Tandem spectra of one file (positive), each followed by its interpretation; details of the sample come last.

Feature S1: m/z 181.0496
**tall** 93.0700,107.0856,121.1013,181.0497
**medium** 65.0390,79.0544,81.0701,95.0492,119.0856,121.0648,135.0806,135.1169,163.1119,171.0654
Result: Ion formula C9H9O4+; adduct and structure open. Much of the strong signal is not assigned to this ion. tR 2.6 min.

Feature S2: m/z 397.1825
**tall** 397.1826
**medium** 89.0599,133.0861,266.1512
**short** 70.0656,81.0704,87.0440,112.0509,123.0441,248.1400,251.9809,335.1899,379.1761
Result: By mass alone: 133.0861 C6H13O3+, 123.0441 C7H7O2+, 89.0599 C4H9O2+, 87.0440 C4H7O2+, 81.0704 C6H9+, 70.0656 C4H8N+. tR 2.6 min.

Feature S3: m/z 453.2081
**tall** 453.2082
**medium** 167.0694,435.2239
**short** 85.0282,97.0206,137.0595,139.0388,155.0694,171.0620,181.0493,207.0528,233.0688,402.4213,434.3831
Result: Ion formula probably C18H38KO10+. Another ion of the same compound would help confirm this. tR 2.6 min.

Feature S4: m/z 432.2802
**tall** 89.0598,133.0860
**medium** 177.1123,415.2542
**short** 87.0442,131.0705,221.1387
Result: Likely Nonaethylene glycol, OCCOCCOCCOCCOCCOCCOCCOCCOCCO (C18H38O10, [M+NH4]+). Class: Organooxygen compounds. tR 2.6 min.
Structure candidates for C18H38O10 [M+NH4]+, most likely first: Nonaethylene glycol, OCCOCCOCCOCCOCCOCCOCCOCCOCCO: 88%; other: 12%
Annotated peaks: m/z 87.0442 C4H7O2+; m/z 89.0598 C4H9O2+; m/z 133.0860 C6H13O3+; m/z 177.1123 C8H17O4+; m/z 415.2542 C18H39O10+

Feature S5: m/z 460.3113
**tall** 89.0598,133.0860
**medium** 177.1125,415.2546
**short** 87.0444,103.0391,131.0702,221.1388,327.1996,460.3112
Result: Tentatively PEG-10EO, CCOCCOCCOCCOCCOCCOCCOCCOCCOCCO (C20H42O10, [M+NH4]+). Class: Organooxygen compounds. tR 2.6 min.
Structure candidates for C20H42O10 [M+NH4]+, most likely first: PEG-10EO, CCOCCOCCOCCOCCOCCOCCOCCOCCOCCO: 55%; other: 45%
Annotated peaks: m/z 87.0444 C4H7O2+; m/z 89.0598 C4H9O2+; m/z 133.0860 C6H13O3+; m/z 177.1125 C8H17O4+; m/z 221.1388 C10H21O5+; m/z 415.2546 C18H39O10+; m/z 460.3112 C20H46NO10+ precursor

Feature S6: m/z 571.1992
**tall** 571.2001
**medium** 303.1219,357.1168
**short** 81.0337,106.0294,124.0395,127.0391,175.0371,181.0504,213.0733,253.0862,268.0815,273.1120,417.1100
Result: C24H36NaO14+; most likely C24H36O14 as [M+Na]+. No structure assigned. A better scan would help confirm this. tR 2.7 min.
Annotated peaks: m/z 81.0337 C5H5O+; m/z 127.0391 C6H7O3+; m/z 175.0371 C8H8NaO3+; m/z 181.0504 C9H9O4+; m/z 213.0733 C8H14NaO5+; m/z 253.0862 C16H13O3+; m/z 273.1120 C16H17O4+; m/z 303.1219 C17H19O5+; m/z 571.2001 C24H36NaO14+ precursor

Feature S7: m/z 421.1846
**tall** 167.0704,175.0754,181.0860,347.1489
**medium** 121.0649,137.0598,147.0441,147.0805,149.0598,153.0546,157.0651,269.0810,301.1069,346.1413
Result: C22H29O8+; most likely C22H28O8 as [M+H]+. No structure assigned. tR 2.7 min.
Annotated peaks: m/z 121.0649 C8H9O+; m/z 137.0598 C8H9O2+; m/z 147.0441 C9H7O2+; m/z 147.0805 C10H11O+; m/z 149.0598 C9H9O2+; m/z 153.0546 C8H9O3+; m/z 157.0651 C11H9O+; m/z 167.0704 C9H11O3+; m/z 175.0754 C11H11O2+; m/z 181.0860 C10H13O3+; m/z 301.1069 C17H17O5+; m/z 346.1413 C19H22O6+•; m/z 347.1489 C19H23O6+

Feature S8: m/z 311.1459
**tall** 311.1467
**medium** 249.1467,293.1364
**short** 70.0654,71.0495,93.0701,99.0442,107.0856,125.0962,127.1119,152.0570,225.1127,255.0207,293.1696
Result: Mass differences fit H2O to 293.1364. By mass alone: 127.1119 C8H15O+, 125.0962 C8H13O+, 107.0856 C8H11+, 99.0442 C5H7O2+, 93.0701 C7H9+, 71.0495 C4H7O+, 70.0654 C4H8N+. tR 2.7 min.

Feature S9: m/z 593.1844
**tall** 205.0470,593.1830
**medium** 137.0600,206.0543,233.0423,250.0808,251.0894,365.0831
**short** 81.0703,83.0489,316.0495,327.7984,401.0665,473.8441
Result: C26H34NaO14+; most likely C26H34O14 as [M+Na]+. No structure assigned. tR 2.7 min.
Annotated peaks: m/z 81.0703 C6H9+; m/z 83.0489 C5H7O+; m/z 137.0600 C8H9O2+; m/z 205.0470 C9H10NaO4+; m/z 206.0543 C9H11NaO4+•; m/z 233.0423 C10H10NaO5+; m/z 250.0808 C11H15NaO5+•; m/z 251.0894 C11H16NaO5+; m/z 365.0831 C15H18NaO9+; m/z 593.1830 C26H34NaO14+ precursor

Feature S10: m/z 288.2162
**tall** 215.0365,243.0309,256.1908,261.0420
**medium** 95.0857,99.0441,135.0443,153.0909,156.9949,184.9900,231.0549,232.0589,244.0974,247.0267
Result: Ion formula probably C15H30NO4+. Much of the strong signal is not assigned to this ion. tR 2.7 min.

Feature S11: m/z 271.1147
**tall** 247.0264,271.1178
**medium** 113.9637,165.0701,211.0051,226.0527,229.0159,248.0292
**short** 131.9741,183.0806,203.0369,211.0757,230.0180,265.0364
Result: Ion formula C11H20NaO6+; adduct and structure open. Another ion of the same compound would help confirm this. Much of the strong signal is not assigned to this ion. tR 2.7 min.

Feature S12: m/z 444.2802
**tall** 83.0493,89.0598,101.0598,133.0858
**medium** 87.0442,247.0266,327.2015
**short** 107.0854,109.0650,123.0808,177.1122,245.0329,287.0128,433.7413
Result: C19H42NO10+; most likely C19H38O10 as [M+NH4]+. No structure assigned. tR 2.7 min.
Annotated peaks: m/z 83.0493 C5H7O+; m/z 87.0442 C4H7O2+; m/z 89.0598 C4H9O2+; m/z 101.0598 C5H9O2+; m/z 109.0650 C7H9O+; m/z 133.0858 C6H13O3+; m/z 177.1122 C8H17O4+; m/z 327.2015 C14H31O8+

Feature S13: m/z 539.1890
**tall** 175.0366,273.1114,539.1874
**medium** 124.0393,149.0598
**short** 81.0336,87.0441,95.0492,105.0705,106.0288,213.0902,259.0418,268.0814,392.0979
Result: By mass alone: 124.0393 C6H6NO2+, 105.0705 C8H9+, 95.0492 C6H7O+, 87.0441 C4H7O2+, 81.0336 C5H5O+. tR 2.7 min.

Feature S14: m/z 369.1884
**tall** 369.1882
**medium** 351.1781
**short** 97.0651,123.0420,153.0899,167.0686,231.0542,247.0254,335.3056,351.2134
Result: Ion formula probably C17H30NaO7+. tR 2.7 min.
Annotated peaks: m/z 97.0651 C6H9O+; m/z 123.0420 C5H8NaO2+; m/z 167.0686 C7H12NaO3+; m/z 351.1781 C17H28NaO6+; m/z 369.1882 C17H30NaO7+ precursor

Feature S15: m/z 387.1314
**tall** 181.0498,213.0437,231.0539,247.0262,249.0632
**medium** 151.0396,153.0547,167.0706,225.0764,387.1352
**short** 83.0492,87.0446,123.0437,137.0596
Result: By mass alone: 153.0547 C8H9O3+, 87.0446 C4H7O2+, 83.0492 C5H7O+. tR 2.7 min.

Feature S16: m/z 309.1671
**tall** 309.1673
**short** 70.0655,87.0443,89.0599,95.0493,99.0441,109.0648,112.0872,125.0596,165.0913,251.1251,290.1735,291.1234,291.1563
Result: Mass differences fit H2O to 291.1563. By mass alone: 125.0596 C7H9O2+, 109.0648 C7H9O+, 99.0441 C5H7O2+, 95.0493 C6H7O+, 89.0599 C4H9O2+, 87.0443 C4H7O2+, 70.0655 C4H8N+. tR 2.7 min.

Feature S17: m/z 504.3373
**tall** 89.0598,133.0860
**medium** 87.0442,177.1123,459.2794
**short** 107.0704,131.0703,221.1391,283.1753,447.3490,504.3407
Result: Tentatively CCOCCOCCOCCOCCOCCOCCOCCOCCOCCOCCO (C22H46O11, [M+NH4]+). Class: Organooxygen compounds. tR 2.7 min.
Structure candidates for C22H46O11 [M+NH4]+, most likely first: CCOCCOCCOCCOCCOCCOCCOCCOCCOCCOCCO: 64%; OCCOCCOCCOCCOCCCCOCCOCCOCCOCCOCCO: 3%; other: 33%
Annotated peaks: m/z 87.0442 C4H7O2+; m/z 89.0598 C4H9O2+; m/z 133.0860 C6H13O3+; m/z 177.1123 C8H17O4+; m/z 459.2794 C20H43O11+; m/z 504.3407 C22H50NO11+ precursor

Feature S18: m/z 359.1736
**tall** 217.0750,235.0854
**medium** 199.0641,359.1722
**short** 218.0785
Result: Likely metal adduct ion. tR 2.8 min.

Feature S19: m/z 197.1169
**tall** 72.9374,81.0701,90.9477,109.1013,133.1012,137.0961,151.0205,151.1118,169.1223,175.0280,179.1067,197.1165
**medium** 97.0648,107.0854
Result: Ion formula C11H17O3+; adduct and structure open. tR 2.8 min.
Structure candidates for C11H16O3 [M+H]+, most likely first: Loliolide, CC1(C)CC(O)CC2(C)OC(=O)C=C12: 25%; 3-(2,5-dimethyl-6-oxocyclohexen-1-yl)propanoic acid, CC1=C(CCC(=O)O)C(=O)C(C)CC1: 12%; 4-hydroxy-4,8,8-trimethyl-9-oxabicyclo[4.2.1]non-1-en-3-one, CC1(C)CC2CC(C)(O)C(=O)C=C1O2: 5%; 5-[(E)-3-oxobut-1-enyl]-5-propan-2-yloxolan-2-one, CC(=O)C=CC1(C(C)C)CCC(=O)O1: 5%; other: 53%
Annotated peaks: m/z 81.0701 C6H9+; m/z 97.0648 C6H9O+; m/z 107.0854 C8H11+; m/z 109.1013 C8H13+; m/z 133.1012 C10H13+; m/z 137.0961 C9H13O+; m/z 151.1118 C10H15O+; m/z 169.1223 C10H17O2+; m/z 179.1067 C11H15O2+; m/z 197.1165 C11H17O3+ precursor

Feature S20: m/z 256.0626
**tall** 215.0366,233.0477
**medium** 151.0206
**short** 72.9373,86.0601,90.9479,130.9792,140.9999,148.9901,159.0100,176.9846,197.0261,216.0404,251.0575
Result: Likely iron adduct ion: FeC10H18NO3+. tR 2.8 min.

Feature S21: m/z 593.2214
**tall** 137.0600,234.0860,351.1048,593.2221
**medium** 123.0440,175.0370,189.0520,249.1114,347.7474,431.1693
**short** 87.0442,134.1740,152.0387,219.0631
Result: [M+Na]+ of C27H38O13; a weak lead is COc1cc(C(O)C(CO)Oc2c(OC)cc(CCCO)cc2OC)ccc1OC1OC(CO)C(O)C(O)C1O or something close to it. Class: Lignan glycosides. tR 2.8 min.
Structure candidates for C27H38O13 [M+Na]+, most likely first: COc1cc(C(O)C(CO)Oc2c(OC)cc(CCCO)cc2OC)ccc1OC1OC(CO)C(O)C(O)C1O: 21%; other: 79%
Annotated peaks: m/z 87.0442 C4H7O2+; m/z 123.0440 C7H7O2+; m/z 137.0600 C8H9O2+; m/z 175.0370 C8H8NaO3+; m/z 189.0520 C9H10NaO3+; m/z 219.0631 C10H12NaO4+; m/z 234.0860 C11H15NaO4+•; m/z 249.1114 C14H17O4+; m/z 351.1048 C15H20NaO8+; m/z 593.2221 C27H38NaO13+ precursor

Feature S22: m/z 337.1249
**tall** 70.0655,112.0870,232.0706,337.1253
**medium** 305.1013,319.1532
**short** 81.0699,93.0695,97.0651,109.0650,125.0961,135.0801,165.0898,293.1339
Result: Ranked ion formulas (unconfirmed): C13H17N6O5+ (score 0.27, explains 77%). By mass alone: 112.0870 C5H10N3+, 70.0655 C4H8N+. tR 2.8 min.

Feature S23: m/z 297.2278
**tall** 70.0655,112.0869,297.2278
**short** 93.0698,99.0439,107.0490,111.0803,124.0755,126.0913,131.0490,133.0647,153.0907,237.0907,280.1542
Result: Ranked ion formulas (unconfirmed): C15H29N4O2+ (score 0.29, explains 83%). By mass alone: 112.0869 C5H10N3+, 70.0655 C4H8N+. tR 2.8 min.

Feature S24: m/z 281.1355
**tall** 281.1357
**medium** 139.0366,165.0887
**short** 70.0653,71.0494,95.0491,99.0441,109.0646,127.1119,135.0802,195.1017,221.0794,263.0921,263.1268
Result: C13H22NaO5+; most likely C13H22O5 as [M+Na]+. No structure assigned. tR 2.8 min.
Annotated peaks: m/z 71.0494 C4H7O+; m/z 95.0491 C6H7O+; m/z 99.0441 C5H7O2+; m/z 109.0646 C7H9O+; m/z 127.1119 C8H15O+; m/z 135.0802 C9H11O+; m/z 139.0366 C5H8NaO3+; m/z 165.0887 C8H14NaO2+; m/z 195.1017 C11H15O3+; m/z 221.0794 C10H14NaO4+; m/z 281.1357 C13H22NaO5+ precursor

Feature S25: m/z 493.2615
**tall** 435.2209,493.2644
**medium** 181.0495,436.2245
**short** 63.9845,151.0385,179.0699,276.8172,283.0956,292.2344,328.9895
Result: C21H42NaO11+; most likely C21H42O11 as [M+Na]+. No structure assigned. Another ion of the same compound would help confirm this. tR 2.8 min.
Annotated peaks: m/z 151.0385 C8H7O3+; m/z 179.0699 C10H11O3+; m/z 181.0495 C9H9O4+; m/z 493.2644 C21H42NaO11+ precursor

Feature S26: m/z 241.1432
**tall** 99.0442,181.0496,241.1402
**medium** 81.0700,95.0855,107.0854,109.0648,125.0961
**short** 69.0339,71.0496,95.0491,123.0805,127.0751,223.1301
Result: C13H21O4+; most likely C13H20O4 as [M+H]+. No structure assigned. tR 2.8 min.

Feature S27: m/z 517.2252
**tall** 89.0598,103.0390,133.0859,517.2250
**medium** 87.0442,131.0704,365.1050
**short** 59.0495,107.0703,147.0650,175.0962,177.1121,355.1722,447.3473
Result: C22H38NaO12+; most likely C22H38O12 as [M+Na]+. No structure assigned. tR 2.9 min.
Annotated peaks: m/z 59.0495 C3H7O+; m/z 87.0442 C4H7O2+; m/z 89.0598 C4H9O2+; m/z 103.0390 C4H7O3+; m/z 131.0704 C6H11O3+; m/z 133.0859 C6H13O3+; m/z 147.0650 C6H11O4+; m/z 177.1121 C8H17O4+; m/z 365.1050 C12H22NaO11+; m/z 517.2250 C22H38NaO12+ precursor

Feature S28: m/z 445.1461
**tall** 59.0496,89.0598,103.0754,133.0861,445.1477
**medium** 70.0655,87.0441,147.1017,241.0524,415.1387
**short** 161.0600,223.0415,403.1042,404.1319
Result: Ranked ion formulas (unconfirmed): C18H25N2O11+ (score 0.10, explains 86%). By mass alone: 147.1017 C7H15O3+, 133.0861 C6H13O3+, 103.0754 C5H11O2+, 89.0598 C4H9O2+, 87.0441 C4H7O2+, 70.0655 C4H8N+, 59.0496 C3H7O+. tR 2.9 min.

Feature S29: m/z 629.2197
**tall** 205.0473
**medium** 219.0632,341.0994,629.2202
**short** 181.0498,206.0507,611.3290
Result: C30H38NaO13+; most likely C30H38O13 as [M+Na]+. No structure assigned. tR 2.9 min.
Annotated peaks: m/z 205.0473 C9H10NaO4+; m/z 219.0632 C10H12NaO4+; m/z 341.0994 C17H18NaO6+; m/z 629.2202 C30H38NaO13+ precursor

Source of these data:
Acquired on: Q Exactive
Study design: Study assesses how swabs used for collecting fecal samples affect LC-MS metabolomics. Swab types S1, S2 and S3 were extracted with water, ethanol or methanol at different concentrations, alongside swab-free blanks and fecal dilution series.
Run type: blank
Method: C18 RP-UHPLC Q Exactive positive
Project: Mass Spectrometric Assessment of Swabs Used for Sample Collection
